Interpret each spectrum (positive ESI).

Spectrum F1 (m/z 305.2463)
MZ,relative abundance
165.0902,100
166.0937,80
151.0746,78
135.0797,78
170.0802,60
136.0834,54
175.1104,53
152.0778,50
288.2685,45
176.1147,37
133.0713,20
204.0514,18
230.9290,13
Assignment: Ion formula C20H33O2+; adduct and structure open. tR 1616 s.

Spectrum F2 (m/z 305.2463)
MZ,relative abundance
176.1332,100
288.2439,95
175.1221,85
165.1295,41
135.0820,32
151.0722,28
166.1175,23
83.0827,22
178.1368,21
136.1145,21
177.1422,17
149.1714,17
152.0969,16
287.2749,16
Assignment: Ion formula C20H33O2+; adduct and structure open. This scan alone may not settle the call. Much of the strong signal is not assigned to this ion. tR 1617 s.

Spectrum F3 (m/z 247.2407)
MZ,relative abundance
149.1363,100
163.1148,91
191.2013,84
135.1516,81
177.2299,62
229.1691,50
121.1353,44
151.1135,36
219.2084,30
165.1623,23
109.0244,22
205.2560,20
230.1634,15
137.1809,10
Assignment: Ion formula C18H31+; adduct and structure open. This scan alone may not settle the call. Much of the strong signal is not assigned to this ion. tR 1622 s.

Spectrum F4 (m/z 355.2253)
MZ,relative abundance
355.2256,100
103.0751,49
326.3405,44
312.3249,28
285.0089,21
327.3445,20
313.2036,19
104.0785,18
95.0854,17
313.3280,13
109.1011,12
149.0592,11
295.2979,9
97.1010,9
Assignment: Ion formula probably C23H31O3+. This scan alone may not settle the call. tR 1622 s.

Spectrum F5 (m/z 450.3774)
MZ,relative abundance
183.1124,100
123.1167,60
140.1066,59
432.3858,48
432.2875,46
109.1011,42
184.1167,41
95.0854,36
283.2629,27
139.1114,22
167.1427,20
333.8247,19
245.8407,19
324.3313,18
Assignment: Fragments with one fitting formula: 167.1427 C11H19O+, 123.1167 C9H15+, 109.1011 C8H13+, 95.0854 C7H11+. Formula: undetermined. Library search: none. tR 1634 s.

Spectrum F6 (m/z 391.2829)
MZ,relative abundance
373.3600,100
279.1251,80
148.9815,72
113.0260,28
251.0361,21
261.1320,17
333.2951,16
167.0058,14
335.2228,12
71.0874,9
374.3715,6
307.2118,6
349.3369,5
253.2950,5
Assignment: Ion formula C24H39O4+; adduct and structure open. This scan alone may not settle the call. Much of the strong signal is not assigned to this ion. tR 1637 s.

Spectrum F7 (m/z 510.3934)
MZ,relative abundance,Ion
104.1068,100,C5H14NO+
510.3897,43,precursor
184.0727,17,C5H15NO4P+
124.9995,3,
Assignment: Likely the lipid LPC O-18:0 (C26H56NO6P, [M+H]+). (p = 0.75). tR 1650 s.

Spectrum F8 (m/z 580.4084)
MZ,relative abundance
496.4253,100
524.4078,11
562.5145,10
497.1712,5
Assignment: Candidate ion formulas, none certain: C35H54N3O4+, score 0.09. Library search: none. tR 1659 s.

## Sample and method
Organism: Homo sapiens
MS platform: LTQ Orbitrap Velos
Study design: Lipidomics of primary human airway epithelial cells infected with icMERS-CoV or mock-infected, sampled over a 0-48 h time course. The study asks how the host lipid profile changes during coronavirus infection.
Time: 24 h
Method: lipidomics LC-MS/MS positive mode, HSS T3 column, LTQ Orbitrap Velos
Treatment: icMERS-CoV infection
Material: primary human airway epithelial cells
Project: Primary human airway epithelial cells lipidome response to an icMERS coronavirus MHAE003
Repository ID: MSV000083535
